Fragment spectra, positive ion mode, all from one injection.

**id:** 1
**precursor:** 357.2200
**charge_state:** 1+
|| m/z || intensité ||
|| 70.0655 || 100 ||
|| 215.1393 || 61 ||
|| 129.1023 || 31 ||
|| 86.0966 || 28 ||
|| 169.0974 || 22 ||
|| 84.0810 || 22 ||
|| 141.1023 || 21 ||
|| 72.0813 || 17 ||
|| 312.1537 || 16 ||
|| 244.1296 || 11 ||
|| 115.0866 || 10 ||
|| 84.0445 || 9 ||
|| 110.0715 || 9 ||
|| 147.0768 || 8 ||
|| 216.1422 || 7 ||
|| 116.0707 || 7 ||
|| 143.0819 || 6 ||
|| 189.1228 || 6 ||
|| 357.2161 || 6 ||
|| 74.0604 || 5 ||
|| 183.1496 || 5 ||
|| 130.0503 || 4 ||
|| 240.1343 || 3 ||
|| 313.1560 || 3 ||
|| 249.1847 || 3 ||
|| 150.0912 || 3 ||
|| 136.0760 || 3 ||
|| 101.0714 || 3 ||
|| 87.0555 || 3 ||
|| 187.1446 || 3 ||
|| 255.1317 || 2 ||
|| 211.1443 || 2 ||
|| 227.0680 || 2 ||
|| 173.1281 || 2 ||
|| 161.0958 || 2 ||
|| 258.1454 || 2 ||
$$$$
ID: Ranked ion formulas (unconfirmed): C18H33N2O3S+ (score 0.19, explains 91%). Small ions: 116.0707 C5H10NO2+, 115.0866 C5H11N2O+, 86.0966 C5H12N+, 84.0810 C5H10N+, 84.0445 C4H6NO+, 74.0604 C3H8NO+, 72.0813 C4H10N+, 70.0655 C4H8N+. Commonly read as 86.0966 (leucine or isoleucine immonium), 84.0810 (lysine or pipecolate immonium), 70.0655 (proline immonium), though other structures fit. RT 39 s.

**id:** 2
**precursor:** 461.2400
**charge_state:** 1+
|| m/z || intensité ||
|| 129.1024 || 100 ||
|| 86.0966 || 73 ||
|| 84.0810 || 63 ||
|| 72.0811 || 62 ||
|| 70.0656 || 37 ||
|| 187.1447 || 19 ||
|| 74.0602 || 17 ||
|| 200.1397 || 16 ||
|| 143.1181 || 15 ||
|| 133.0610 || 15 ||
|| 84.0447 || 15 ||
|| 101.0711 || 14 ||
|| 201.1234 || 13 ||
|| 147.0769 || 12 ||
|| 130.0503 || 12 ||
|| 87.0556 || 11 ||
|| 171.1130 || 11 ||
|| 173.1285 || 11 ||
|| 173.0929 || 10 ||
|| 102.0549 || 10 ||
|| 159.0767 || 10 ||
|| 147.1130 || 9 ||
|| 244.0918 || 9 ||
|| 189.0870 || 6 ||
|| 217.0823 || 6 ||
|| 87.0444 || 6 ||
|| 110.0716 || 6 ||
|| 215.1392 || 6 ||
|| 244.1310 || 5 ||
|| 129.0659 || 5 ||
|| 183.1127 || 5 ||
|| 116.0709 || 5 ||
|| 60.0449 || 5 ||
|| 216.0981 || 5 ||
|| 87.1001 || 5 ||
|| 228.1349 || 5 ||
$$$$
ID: Ranked ion formulas (unconfirmed): C23H33N4O6+ (score 0.17, explains 100%). Small ions: 147.1130 C6H15N2O2+, 143.1181 C7H15N2O+, 130.0503 C5H8NO3+, 129.0659 C5H9N2O2+, 116.0709 C5H10NO2+, 102.0549 C4H8NO2+, 101.0711 C4H9N2O+, 87.0556 C3H7N2O+, 87.0444 C4H7O2+, 86.0966 C5H12N+, 84.0810 C5H10N+, 84.0447 C4H6NO+, 74.0602 C3H8NO+, 72.0811 C4H10N+, 70.0656 C4H8N+, 60.0449 C2H6NO+. Commonly read as 86.0966 (leucine or isoleucine immonium), 84.0810 (lysine or pipecolate immonium), 70.0656 (proline immonium), though other structures fit. RT 28 s.

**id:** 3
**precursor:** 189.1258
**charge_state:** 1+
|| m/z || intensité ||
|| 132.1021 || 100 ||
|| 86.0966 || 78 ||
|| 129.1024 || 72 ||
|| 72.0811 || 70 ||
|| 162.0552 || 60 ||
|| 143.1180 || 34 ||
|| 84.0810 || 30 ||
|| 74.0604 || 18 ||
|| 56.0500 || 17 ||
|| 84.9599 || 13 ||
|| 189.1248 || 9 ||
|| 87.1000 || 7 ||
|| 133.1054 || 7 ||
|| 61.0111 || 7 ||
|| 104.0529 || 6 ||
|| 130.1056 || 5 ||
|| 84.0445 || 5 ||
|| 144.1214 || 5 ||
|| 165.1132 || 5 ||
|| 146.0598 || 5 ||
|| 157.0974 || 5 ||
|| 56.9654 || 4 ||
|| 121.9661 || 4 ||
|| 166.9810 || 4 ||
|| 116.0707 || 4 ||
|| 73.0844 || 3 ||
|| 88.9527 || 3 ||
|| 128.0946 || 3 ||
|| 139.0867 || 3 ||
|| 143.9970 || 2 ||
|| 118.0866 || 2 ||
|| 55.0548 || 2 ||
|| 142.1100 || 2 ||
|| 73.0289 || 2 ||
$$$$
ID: Small ions: 56.0500 C3H6N+. RT 44 s.

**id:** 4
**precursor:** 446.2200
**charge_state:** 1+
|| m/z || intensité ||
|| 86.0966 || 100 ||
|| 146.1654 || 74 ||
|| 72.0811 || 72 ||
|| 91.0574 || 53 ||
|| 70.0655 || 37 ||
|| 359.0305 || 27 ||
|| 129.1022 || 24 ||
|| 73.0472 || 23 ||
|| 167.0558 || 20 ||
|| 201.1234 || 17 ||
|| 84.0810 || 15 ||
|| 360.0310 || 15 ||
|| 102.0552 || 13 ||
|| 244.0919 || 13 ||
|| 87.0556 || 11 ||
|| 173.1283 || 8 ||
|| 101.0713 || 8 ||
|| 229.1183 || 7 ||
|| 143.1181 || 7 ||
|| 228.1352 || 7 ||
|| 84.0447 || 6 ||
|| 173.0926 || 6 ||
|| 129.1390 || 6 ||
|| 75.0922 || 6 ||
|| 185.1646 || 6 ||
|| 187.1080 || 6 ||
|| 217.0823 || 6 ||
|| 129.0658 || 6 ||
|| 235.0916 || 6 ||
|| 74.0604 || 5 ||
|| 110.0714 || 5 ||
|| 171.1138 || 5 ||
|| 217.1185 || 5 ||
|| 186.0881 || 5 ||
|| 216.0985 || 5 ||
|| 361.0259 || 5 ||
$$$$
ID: Small ions: 146.1654 C7H20N3+, 129.1390 C7H17N2+, 129.0658 C5H9N2O2+, 102.0552 C4H8NO2+, 101.0713 C4H9N2O+, 87.0556 C3H7N2O+, 86.0966 C5H12N+, 84.0810 C5H10N+, 84.0447 C4H6NO+, 75.0922 C3H11N2+, 74.0604 C3H8NO+, 72.0811 C4H10N+, 70.0655 C4H8N+. Commonly read as 86.0966 (leucine or isoleucine immonium), 70.0655 (proline immonium), though other structures fit. RT 40 s.

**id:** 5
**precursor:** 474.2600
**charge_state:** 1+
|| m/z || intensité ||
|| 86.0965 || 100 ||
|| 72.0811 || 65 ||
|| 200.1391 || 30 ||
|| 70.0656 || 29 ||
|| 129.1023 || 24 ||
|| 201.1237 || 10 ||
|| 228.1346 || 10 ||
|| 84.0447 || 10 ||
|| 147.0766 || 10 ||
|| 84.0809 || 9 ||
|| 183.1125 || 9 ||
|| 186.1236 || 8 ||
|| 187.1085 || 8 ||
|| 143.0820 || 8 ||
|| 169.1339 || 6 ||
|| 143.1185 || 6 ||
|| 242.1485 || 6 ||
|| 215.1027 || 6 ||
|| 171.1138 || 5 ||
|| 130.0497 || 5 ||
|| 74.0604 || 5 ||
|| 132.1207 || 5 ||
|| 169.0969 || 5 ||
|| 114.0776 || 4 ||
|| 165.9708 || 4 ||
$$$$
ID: Ranked ion formulas (unconfirmed): C25H36N3O6+ (score 0.19, explains 97%). Small ions: 169.1339 C9H17N2O+, 147.0766 C5H11N2O3+, 143.1185 C7H15N2O+, 130.0497 C5H8NO3+, 86.0965 C5H12N+, 84.0809 C5H10N+, 84.0447 C4H6NO+, 72.0811 C4H10N+, 70.0656 C4H8N+. Commonly read as 86.0965 (leucine or isoleucine immonium), 70.0656 (proline immonium), though other structures fit. RT 86 s.

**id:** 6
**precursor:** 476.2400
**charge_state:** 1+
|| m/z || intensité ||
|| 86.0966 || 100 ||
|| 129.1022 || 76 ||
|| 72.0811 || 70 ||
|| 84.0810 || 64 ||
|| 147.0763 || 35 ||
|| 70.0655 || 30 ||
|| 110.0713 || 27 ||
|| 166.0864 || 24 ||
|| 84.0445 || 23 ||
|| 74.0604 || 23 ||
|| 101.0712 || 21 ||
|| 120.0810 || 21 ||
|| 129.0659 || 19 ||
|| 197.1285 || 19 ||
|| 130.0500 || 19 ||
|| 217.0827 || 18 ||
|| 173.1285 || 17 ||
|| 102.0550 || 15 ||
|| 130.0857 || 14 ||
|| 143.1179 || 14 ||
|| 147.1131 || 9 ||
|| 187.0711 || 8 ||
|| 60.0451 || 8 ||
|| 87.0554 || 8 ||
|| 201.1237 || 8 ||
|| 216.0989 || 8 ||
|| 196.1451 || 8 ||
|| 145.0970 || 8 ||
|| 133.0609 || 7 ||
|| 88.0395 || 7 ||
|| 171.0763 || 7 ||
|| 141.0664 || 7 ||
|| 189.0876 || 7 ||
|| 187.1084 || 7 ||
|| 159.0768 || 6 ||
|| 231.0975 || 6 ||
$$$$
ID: Ranked ion formulas (unconfirmed): C24H34N3O7+ (score 0.08, explains 100%). Small ions: 171.0763 C7H11N2O3+, 147.0763 C5H11N2O3+, 145.0970 C6H13N2O2+, 130.0500 C5H8NO3+, 129.0659 C5H9N2O2+, 120.0810 C8H10N+, 102.0550 C4H8NO2+, 101.0712 C4H9N2O+, 88.0395 C3H6NO2+, 87.0554 C3H7N2O+, 86.0966 C5H12N+, 84.0810 C5H10N+, 84.0445 C4H6NO+, 74.0604 C3H8NO+, 72.0811 C4H10N+, 70.0655 C4H8N+, 60.0451 C2H6NO+. Commonly read as 120.0810 (phenylalanine immonium), 86.0966 (leucine or isoleucine immonium), 84.0810 (lysine or pipecolate immonium), though other structures fit. RT 30 s.

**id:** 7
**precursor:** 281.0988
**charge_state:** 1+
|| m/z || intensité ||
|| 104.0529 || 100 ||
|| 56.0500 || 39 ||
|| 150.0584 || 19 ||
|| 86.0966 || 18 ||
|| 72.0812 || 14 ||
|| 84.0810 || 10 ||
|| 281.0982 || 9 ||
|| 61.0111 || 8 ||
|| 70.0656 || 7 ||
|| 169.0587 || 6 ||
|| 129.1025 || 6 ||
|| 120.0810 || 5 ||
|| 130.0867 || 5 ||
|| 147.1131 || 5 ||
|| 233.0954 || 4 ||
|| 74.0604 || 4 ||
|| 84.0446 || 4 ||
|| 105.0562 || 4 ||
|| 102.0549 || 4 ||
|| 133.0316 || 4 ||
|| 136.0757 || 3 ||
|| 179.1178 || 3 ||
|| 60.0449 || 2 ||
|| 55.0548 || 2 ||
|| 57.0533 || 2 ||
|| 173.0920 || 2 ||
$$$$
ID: Likely H-met-met-oh, CSCCC(N)C(=O)NC(CCSC)C(=O)O or a close isomer (C10H20N2O3S2, [M+H]+). Likely class: Carboxylic acids and derivatives. RT 45 s.
Possible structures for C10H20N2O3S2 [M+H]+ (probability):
  H-met-met-oh, CSCCC(N)C(=O)NC(CCSC)C(=O)O: 75%
  none of these: 25%
Assigned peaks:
  56.0500 = C3H6N+
  61.0111 = C2H5S+
  70.0656 = C4H8N+
  72.0812 = C4H10N+
  74.0604 = C3H8NO+
  84.0810 = C5H10N+
  86.0966 = C5H12N+
  104.0529 = C4H10NS+
  120.0810 = C8H10N+
  129.1025 = C6H13N2O+
  130.0867 = C6H12NO2+
  147.1131 = C6H15N2O2+
  150.0584 = C5H12NO2S+
  233.0954 = C9H17N2O3S+
  281.0982 = C10H21N2O3S2+ precursor

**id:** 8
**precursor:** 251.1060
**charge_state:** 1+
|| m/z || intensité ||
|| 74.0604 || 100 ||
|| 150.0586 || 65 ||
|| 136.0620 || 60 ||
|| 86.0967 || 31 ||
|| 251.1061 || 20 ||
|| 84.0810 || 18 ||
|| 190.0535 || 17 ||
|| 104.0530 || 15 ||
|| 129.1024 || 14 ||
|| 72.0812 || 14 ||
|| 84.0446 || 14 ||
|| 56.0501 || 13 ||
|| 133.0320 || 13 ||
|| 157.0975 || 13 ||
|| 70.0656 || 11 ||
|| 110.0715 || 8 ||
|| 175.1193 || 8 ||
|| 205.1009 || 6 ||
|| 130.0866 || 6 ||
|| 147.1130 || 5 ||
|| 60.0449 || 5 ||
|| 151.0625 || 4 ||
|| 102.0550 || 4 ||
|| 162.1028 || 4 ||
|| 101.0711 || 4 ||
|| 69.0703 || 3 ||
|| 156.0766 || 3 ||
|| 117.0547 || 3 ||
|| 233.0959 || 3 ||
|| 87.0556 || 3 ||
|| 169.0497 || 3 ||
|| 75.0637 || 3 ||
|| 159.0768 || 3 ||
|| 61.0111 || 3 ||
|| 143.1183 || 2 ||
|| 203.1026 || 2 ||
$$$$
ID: Likely Thr-Met, CSCCC(NC(=O)C(N)C(C)O)C(=O)O or a close isomer (C9H18N2O4S, [M+H]+). Likely class: Carboxylic acids and derivatives. RT 25 s.
Possible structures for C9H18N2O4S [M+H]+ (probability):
  Thr-Met, CSCCC(NC(=O)C(N)C(C)O)C(=O)O: 73%
  none of these: 27%
Assigned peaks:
  56.0501 = C3H6N+
  60.0449 = C2H6NO+
  70.0656 = C4H8N+
  72.0812 = C4H10N+
  74.0604 = C3H8NO+
  84.0446 = C4H6NO+
  84.0810 = C5H10N+
  86.0967 = C5H12N+
  104.0530 = C4H10NS+
  129.1024 = C6H13N2O+
  130.0866 = C6H12NO2+
  133.0320 = C5H9O2S+
  147.1130 = C6H15N2O2+
  150.0586 = C5H12NO2S+
  157.0975 = C7H13N2O2+
  190.0535 = C7H12NO3S+
  205.1009 = C8H17N2O2S+
  251.1061 = C9H19N2O4S+ precursor

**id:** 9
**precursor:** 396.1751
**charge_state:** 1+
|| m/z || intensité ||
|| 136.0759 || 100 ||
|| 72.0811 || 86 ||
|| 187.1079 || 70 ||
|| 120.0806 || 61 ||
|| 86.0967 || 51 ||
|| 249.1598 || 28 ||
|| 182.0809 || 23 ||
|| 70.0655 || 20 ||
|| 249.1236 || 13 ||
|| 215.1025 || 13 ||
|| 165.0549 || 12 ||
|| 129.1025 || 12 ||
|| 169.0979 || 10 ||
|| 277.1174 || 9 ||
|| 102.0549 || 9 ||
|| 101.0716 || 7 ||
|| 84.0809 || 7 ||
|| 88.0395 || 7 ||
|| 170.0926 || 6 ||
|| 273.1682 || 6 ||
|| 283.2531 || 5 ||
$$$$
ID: [M+H]+ of C18H25N3O7; a weak lead is Asp-Val-Tyr, CC(C)C(NC(=O)C(N)CC(=O)O)C(=O)NC(Cc1ccc(O)cc1)C(=O)O or something close to it. Likely class: Polypeptides. RT 73 s.
Possible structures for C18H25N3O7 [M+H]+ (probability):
  Asp-Val-Tyr, CC(C)C(NC(=O)C(N)CC(=O)O)C(=O)NC(Cc1ccc(O)cc1)C(=O)O: 59%
  Val-Asp-Tyr, CC(C)C(N)C(=O)NC(CC(=O)O)C(=O)NC(Cc1ccc(O)cc1)C(=O)O: 6%
  none of these: 35%
Assigned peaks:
  70.0655 = C4H8N+
  72.0811 = C4H10N+
  84.0809 = C5H10N+
  86.0967 = C5H12N+
  88.0395 = C3H6NO2+
  101.0716 = C4H9N2O+
  102.0549 = C4H8NO2+
  120.0806 = C8H10N+
  129.1025 = C6H13N2O+
  136.0759 = C8H10NO+
  165.0549 = C9H9O3+
  169.0979 = C8H13N2O2+
  170.0926 = C7H12N3O2+
  182.0809 = C9H12NO3+
  187.1079 = C8H15N2O3+
  215.1025 = C9H15N2O4+
  249.1236 = C13H17N2O3+
  249.1598 = C14H21N2O2+
  277.1174 = C14H17N2O4+

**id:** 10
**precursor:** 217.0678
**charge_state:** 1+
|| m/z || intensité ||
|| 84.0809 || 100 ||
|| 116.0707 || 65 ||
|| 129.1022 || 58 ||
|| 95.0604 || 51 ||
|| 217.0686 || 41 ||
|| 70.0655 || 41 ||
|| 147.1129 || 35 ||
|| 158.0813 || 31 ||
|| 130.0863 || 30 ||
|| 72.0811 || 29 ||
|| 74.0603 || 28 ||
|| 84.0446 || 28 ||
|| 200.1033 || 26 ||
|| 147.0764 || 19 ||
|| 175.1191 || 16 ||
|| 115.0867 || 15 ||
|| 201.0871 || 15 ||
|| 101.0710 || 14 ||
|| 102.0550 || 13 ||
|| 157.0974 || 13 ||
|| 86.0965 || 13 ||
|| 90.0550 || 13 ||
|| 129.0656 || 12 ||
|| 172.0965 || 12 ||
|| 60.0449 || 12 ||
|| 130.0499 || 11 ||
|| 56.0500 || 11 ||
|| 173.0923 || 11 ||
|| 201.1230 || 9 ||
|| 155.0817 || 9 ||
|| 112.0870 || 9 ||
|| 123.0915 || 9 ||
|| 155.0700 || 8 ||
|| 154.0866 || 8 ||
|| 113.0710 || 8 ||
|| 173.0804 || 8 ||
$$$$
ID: Small ions: 147.0764 C5H11N2O3+, 113.0710 C5H9N2O+, 101.0710 C4H9N2O+, 95.0604 C5H7N2+, 84.0446 C4H6NO+. Commonly read as 84.0446 (glutamate or glutamine fragment), though other structures fit. RT 20 s.

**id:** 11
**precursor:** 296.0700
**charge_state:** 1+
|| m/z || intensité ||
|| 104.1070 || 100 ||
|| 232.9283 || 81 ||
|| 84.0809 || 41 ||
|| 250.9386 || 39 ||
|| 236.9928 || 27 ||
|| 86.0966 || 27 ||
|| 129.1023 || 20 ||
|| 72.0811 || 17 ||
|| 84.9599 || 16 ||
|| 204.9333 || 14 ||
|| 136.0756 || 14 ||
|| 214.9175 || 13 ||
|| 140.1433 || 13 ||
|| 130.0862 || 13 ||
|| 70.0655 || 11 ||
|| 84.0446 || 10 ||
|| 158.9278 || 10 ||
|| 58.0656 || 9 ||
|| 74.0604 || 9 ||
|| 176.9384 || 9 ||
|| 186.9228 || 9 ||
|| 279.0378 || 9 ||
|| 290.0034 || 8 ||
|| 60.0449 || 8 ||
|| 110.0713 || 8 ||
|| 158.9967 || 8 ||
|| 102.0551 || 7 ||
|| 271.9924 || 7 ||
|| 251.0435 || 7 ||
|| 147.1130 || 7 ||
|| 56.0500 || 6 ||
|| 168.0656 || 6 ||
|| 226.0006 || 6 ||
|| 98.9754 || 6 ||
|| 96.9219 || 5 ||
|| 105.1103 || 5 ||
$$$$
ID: Small ions: 102.0551 C4H8NO2+, 86.0966 C5H12N+, 84.0809 C5H10N+, 84.0446 C4H6NO+, 74.0604 C3H8NO+, 72.0811 C4H10N+, 70.0655 C4H8N+, 60.0449 C2H6NO+, 58.0656 C3H8N+, 56.0500 C3H6N+. Commonly read as 86.0966 (leucine or isoleucine immonium), 84.0809 (lysine or pipecolate immonium), though other structures fit. RT 18 s.

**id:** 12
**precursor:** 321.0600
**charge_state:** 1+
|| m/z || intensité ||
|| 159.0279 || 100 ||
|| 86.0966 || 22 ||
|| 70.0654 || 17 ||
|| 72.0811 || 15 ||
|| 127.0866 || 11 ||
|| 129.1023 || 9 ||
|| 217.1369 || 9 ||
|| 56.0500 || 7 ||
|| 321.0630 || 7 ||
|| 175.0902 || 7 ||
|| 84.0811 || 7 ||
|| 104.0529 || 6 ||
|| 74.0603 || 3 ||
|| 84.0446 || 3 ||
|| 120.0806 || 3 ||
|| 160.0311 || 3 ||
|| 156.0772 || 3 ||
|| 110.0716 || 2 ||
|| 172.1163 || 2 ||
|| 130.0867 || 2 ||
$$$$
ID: Ranked ion formulas (unconfirmed): C9H14N4O7P+ (score 0.15, explains 81%). Small ions: 86.0966 C5H12N+, 84.0811 C5H10N+, 72.0811 C4H10N+, 70.0654 C4H8N+, 56.0500 C3H6N+. Commonly read as 86.0966 (leucine or isoleucine immonium), 70.0654 (proline immonium), though other structures fit. RT 76 s.

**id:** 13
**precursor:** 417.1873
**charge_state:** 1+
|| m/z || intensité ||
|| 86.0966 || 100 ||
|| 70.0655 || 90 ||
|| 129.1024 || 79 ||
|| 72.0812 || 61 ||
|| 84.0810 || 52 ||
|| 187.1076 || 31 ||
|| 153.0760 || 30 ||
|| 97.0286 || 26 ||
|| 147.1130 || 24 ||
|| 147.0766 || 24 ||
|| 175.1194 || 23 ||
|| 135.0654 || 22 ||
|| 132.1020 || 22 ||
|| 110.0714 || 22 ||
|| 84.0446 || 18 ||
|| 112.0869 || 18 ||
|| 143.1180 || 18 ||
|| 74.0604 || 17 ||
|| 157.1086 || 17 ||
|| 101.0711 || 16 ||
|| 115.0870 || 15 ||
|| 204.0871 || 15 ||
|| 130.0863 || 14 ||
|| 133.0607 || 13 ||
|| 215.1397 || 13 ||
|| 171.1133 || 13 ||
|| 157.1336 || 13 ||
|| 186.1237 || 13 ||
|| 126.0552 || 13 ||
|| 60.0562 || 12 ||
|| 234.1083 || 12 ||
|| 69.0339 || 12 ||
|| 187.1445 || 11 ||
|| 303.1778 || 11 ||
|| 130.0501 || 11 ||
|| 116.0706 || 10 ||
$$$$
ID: Small ions: 147.1130 C6H15N2O2+, 147.0766 C5H11N2O3+, 130.0501 C5H8NO3+, 126.0552 C6H8NO2+, 116.0706 C5H10NO2+, 115.0870 C5H11N2O+, 101.0711 C4H9N2O+, 86.0966 C5H12N+, 84.0810 C5H10N+, 84.0446 C4H6NO+, 74.0604 C3H8NO+, 72.0812 C4H10N+, 70.0655 C4H8N+, 69.0339 C4H5O+. Commonly read as 86.0966 (leucine or isoleucine immonium), 84.0810 (lysine or pipecolate immonium), 84.0446 (glutamate or glutamine fragment), though other structures fit. RT 24 s.

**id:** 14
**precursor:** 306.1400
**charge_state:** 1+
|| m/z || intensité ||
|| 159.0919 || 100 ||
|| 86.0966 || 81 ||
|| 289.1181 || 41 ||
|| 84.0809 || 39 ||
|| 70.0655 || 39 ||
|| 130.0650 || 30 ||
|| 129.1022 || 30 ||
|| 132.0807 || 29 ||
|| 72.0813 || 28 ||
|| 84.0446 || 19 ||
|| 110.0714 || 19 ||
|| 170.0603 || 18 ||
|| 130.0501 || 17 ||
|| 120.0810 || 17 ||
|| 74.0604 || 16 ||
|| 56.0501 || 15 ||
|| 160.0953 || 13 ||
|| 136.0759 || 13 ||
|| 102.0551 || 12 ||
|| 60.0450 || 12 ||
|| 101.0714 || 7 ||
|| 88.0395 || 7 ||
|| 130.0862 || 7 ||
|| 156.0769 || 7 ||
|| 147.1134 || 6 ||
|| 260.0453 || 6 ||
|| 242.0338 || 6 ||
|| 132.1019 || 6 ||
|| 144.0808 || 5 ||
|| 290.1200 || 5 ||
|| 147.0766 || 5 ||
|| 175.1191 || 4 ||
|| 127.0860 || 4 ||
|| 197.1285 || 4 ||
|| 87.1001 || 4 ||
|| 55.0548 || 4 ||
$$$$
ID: Small ions: 159.0919 C10H11N2+, 102.0551 C4H8NO2+, 101.0714 C4H9N2O+, 88.0395 C3H6NO2+, 86.0966 C5H12N+, 84.0809 C5H10N+, 84.0446 C4H6NO+, 74.0604 C3H8NO+, 72.0813 C4H10N+, 70.0655 C4H8N+, 60.0450 C2H6NO+, 56.0501 C3H6N+. Commonly read as 159.0919 (tryptophan immonium), 86.0966 (leucine or isoleucine immonium), 84.0809 (lysine or pipecolate immonium), though other structures fit. RT 44 s.

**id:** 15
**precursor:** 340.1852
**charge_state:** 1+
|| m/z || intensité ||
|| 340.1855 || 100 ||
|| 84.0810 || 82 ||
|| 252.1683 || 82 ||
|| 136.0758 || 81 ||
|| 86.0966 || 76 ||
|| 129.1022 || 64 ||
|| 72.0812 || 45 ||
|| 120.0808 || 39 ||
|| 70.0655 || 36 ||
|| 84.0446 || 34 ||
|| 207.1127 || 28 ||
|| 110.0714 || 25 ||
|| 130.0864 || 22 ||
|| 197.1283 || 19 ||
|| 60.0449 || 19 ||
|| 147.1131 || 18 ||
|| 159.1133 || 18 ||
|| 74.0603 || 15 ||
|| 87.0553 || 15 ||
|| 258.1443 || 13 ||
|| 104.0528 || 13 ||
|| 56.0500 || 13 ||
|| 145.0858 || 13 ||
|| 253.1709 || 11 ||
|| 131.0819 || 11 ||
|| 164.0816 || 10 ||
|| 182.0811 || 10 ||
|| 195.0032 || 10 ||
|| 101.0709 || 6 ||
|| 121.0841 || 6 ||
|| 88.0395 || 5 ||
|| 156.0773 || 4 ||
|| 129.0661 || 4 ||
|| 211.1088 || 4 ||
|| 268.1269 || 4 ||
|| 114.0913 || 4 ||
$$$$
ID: Ion formula probably C14H27N3NaO5+. Another ion of the same compound would help confirm this. RT 36 s.
Assigned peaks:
  56.0500 = C3H6N+
  60.0449 = C2H6NO+
  70.0655 = C4H8N+
  72.0812 = C4H10N+
  74.0603 = C3H8NO+
  84.0446 = C4H6NO+
  84.0810 = C5H10N+
  86.0966 = C5H12N+
  87.0553 = C3H7N2O+
  88.0395 = C3H6NO2+
  101.0709 = C4H9N2O+
  110.0714 = C5H8N3+
  114.0913 = C6H12NO+
  120.0808 = C8H10N+
  129.0661 = C5H9N2O2+
  129.1022 = C6H13N2O+
  130.0864 = C6H12NO2+
  131.0819 = C5H11N2O2+
  136.0758 = C8H10NO+
  145.0858 = C7H13O3+
  147.1131 = C6H15N2O2+
  156.0773 = C6H10N3O2+
  159.1133 = C7H15N2O2+
  164.0816 = C8H10N3O+
  182.0811 = C9H12NO3+
  197.1283 = C10H17N2O2+
  207.1127 = C11H15N2O2+
  252.1683 = C11H23N3NaO2+
  258.1443 = C11H20N3O4+
  268.1269 = C10H19N3NaO4+
  340.1855 = C14H27N3NaO5+ precursor

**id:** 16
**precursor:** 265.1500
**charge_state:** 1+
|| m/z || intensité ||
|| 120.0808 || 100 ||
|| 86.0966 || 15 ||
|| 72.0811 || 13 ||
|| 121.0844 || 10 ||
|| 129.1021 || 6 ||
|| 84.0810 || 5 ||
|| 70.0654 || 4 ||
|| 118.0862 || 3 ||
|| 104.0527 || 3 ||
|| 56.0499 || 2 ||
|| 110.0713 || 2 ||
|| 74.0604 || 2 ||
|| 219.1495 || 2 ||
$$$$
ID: Ranked ion formulas (unconfirmed): C9H21N4O5+ (score 0.43, explains 92%). Small ions: 120.0808 C8H10N+, 86.0966 C5H12N+, 84.0810 C5H10N+, 72.0811 C4H10N+. Commonly read as 120.0808 (phenylalanine immonium), 86.0966 (leucine or isoleucine immonium), though other structures fit. RT 84 s.

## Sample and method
Sample origin: Rattus norvegicus
Mass spectrometer: Q Exactive
Preparation in this study: Fecal pellets (50 mg) extracted with 50% MeOH, bead homogenized, lyophilized, resuspended in 50% MeOH; Vanquish UHPLC Kinetex C18, Q Exactive, positive mode, MS/MS.
Sample: material: feces
Dataset: ONR RatStudy
Accession: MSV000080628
